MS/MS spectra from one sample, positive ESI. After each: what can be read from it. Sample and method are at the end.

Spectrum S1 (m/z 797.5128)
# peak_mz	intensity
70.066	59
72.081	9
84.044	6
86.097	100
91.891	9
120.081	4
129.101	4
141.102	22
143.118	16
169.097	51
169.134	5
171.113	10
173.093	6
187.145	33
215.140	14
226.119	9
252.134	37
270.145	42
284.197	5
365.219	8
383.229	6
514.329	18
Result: Fragments with one fitting formula: 169.097 C8H13N2O2+, 143.118 C7H15N2O+, 141.102 C7H13N2O+, 86.097 C5H12N+, 84.044 C4H6NO+, 72.081 C4H10N+, 70.066 C4H8N+. RT = 7.0 min

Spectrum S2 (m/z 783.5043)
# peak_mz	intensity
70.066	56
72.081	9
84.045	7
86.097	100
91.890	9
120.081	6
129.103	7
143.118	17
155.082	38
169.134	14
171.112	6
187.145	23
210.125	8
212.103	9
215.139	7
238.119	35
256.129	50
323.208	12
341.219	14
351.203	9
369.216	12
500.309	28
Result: Fragments with one fitting formula: 169.134 C9H17N2O+, 155.082 C7H11N2O2+, 143.118 C7H15N2O+, 129.103 C6H13N2O+, 120.081 C8H10N+, 86.097 C5H12N+, 84.045 C4H6NO+, 72.081 C4H10N+, 70.066 C4H8N+. RT = 6.9 min

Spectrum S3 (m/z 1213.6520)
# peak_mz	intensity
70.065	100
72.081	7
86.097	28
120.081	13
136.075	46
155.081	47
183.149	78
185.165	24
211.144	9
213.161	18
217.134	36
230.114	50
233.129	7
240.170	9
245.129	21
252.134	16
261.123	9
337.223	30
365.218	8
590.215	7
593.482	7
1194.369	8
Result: Fragments with one fitting formula: 155.081 C7H11N2O2+, 136.075 C8H10NO+, 120.081 C8H10N+, 86.097 C5H12N+, 72.081 C4H10N+, 70.065 C4H8N+. RT = 6.9 min

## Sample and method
Sample origin: Bacteroides thetaiotaomicron
Acquired on: Q Exactive
Preparation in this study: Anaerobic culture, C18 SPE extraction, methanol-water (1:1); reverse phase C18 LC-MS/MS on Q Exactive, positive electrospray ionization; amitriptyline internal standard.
Medium: PSB
Method: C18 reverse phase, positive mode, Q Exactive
Extract: C18 SPE, methanol-water (1:1)
Treatment: Fries extract
Time: 0 h
Strain: VPI-5482
Data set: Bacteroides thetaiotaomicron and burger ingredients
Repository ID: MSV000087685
